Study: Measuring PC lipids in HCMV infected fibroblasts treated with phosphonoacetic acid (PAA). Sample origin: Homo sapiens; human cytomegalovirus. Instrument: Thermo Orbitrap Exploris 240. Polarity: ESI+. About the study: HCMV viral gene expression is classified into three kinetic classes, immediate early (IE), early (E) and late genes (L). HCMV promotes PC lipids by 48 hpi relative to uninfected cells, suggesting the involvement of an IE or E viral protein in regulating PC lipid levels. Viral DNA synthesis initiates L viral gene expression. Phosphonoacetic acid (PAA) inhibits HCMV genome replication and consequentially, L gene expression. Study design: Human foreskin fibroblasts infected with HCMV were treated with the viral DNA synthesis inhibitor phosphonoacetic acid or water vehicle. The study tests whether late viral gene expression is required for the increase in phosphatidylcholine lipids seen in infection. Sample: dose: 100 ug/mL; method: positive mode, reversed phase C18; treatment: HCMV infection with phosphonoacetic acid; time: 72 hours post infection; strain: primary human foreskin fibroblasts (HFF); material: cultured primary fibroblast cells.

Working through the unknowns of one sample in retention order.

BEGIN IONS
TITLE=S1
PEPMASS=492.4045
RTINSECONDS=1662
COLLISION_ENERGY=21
85.1011 2
102.1277 100 C6H16N+
492.4037 9 precursor
END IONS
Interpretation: Tentatively CCCCCCNC(=O)CCC(C)C1CCC2C3C(O)CC4CC(O)CCC4(C)C3CC(O)C12C or a related isomer (C30H53NO4, [M+H]+). A better scan would help confirm this.
Chance of each structure for C30H53NO4 [M+H]+: CCCCCCNC(=O)CCC(C)C1CCC2C3C(O)CC4CC(O)CCC4(C)C3CC(O)C12C 30% | CCCCCCNC(=O)CCC(C)C1CCC2C3C(O)C(O)C4CC(O)CCC4(C)C3CCC12C (in silico) 3% | not listed 67%

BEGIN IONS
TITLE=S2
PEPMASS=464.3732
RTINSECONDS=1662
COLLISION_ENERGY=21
57.0700 3
74.0964 100 C4H12N+
464.3737 10 precursor
END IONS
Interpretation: Best ion formula, uncertain: C28H50NO4+. A better scan would help confirm this.

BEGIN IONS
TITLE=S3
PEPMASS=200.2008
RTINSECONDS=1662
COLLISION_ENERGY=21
98.0965 1
140.1434 32 C9H18N+ (C3H8O lost)
200.2010 100 precursor
END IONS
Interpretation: C12H26NO+; most likely C12H25NO as [M+H]+. No structure assigned.

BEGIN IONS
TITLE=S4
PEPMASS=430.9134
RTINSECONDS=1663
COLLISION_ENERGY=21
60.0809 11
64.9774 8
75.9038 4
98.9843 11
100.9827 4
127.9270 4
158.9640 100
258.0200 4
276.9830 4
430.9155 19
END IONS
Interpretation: Likely inorganic or metal-containing ion. A better scan would help confirm this. The spectrum may be mixed.

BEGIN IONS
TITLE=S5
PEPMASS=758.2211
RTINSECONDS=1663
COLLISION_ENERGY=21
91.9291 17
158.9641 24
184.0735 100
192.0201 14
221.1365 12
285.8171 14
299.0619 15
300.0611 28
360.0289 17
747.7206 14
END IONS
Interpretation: Likely siloxane background ion. A better scan would help confirm this.

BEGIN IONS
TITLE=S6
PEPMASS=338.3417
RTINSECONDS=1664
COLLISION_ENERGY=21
57.0699 1 C4H9+
71.0854 1 C5H11+
83.0854 1 C6H11+
97.1013 1 C7H13+
116.9434 1
135.1170 1 C10H15+
149.1328 1 C11H17+
256.2634 7 C16H34NO+ (C6H10 lost)
282.2799 1 C18H36NO+ (C4H8 lost)
303.3046 2 C22H39+ (H2O + NH3 lost)
321.3157 2 C22H41O+ (NH3 lost)
338.3416 100 precursor
END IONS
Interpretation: C22H44NO+; most likely C22H43NO as [M+H]+. No structure assigned.
Chance of each structure for C22H43NO [M+H]+: N-cyclohexylhexadecanamide, CCCCCCCCCCCCCCCC(=O)NC1CCCCC1 11% | not listed 89%

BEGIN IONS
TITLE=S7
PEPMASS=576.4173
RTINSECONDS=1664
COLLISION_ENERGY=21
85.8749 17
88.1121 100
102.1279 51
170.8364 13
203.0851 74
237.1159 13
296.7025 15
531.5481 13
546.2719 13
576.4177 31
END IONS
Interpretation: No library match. No formula scored well.

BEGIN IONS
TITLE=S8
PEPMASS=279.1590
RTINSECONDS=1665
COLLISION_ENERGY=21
57.0699 7 C4H9+
59.0492 3
71.0855 9 C5H11+
149.0233 100 C8H5O3+
167.0339 42 C8H7O4+
279.1588 7 precursor
END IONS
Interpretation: Tentatively MEHP, CCCCC(CC)COC(=O)c1ccccc1C(=O)O (C16H22O4, [M+H]+). Class: Benzene and substituted derivatives.
Chance of each structure for C16H22O4 [M+H]+: MEHP, CCCCC(CC)COC(=O)c1ccccc1C(=O)O 67% | Octyl hydrogen phthalate, CCCCCCCCOC(=O)c1ccccc1C(=O)O 4% | not listed 29%

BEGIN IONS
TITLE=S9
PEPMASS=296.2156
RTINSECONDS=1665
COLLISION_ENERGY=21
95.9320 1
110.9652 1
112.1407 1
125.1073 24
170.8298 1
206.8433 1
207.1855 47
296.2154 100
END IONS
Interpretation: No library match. Candidate ion formulas, none certain: C16H30N3S+ (score 0.71, explains 68%). The first would be C16H29N3S as [M+H]+. Assuming C16H30N3S+: fragment formulas: 207.1855 C13H23N2+, 125.1073 C7H13N2+.

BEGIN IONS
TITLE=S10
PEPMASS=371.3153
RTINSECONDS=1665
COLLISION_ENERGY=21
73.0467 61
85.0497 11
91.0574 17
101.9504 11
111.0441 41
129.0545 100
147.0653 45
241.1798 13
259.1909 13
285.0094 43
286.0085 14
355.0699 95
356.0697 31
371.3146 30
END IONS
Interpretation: Ion formula C22H43O4+; adduct and structure open. A better scan would help confirm this.

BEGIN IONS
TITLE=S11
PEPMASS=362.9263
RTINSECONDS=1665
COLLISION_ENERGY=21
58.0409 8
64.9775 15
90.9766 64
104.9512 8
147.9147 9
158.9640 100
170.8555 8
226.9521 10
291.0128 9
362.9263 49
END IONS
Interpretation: Reads as salt cluster ion (C5H5O10Na6+).

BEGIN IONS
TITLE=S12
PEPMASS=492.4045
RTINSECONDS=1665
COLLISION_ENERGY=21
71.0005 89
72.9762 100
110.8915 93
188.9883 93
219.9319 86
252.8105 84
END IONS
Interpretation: Best ion formula, uncertain: C30H54NO4+. A better scan would help confirm this. Much of the strong signal is not assigned to this ion.

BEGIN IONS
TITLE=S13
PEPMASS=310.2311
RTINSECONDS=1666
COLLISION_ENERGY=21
66.9333 4
109.0951 4
123.0785 4
125.1074 26 C7H13N2+
142.9036 4
178.8941 4
187.1461 4
203.2458 3
207.1857 54 C13H23N2+
258.1252 4
310.2313 100 precursor
END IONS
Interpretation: Tentatively N,N'-dicyclohexylthiomorpholine-4-carboximidamide, C1CCC(N=C(NC2CCCCC2)N2CCSCC2)CC1 (C17H31N3S, [M+H]+).
Chance of each structure for C17H31N3S [M+H]+: N,N'-dicyclohexylthiomorpholine-4-carboximidamide, C1CCC(N=C(NC2CCCCC2)N2CCSCC2)CC1 55% | not listed 45%

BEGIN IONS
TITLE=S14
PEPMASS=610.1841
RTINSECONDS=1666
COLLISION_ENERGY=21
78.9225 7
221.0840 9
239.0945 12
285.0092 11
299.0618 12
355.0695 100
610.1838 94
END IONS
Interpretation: Likely siloxane background ion.

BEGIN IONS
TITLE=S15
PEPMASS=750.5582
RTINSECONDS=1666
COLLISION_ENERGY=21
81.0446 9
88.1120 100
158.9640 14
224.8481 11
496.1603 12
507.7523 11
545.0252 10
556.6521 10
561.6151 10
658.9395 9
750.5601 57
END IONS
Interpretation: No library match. No formula scored well.

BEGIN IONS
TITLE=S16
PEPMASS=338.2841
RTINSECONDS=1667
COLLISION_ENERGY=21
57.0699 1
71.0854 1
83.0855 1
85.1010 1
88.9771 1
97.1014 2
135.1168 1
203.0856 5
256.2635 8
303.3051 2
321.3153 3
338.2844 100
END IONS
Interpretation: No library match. No formula scored well. The spectrum may be mixed.
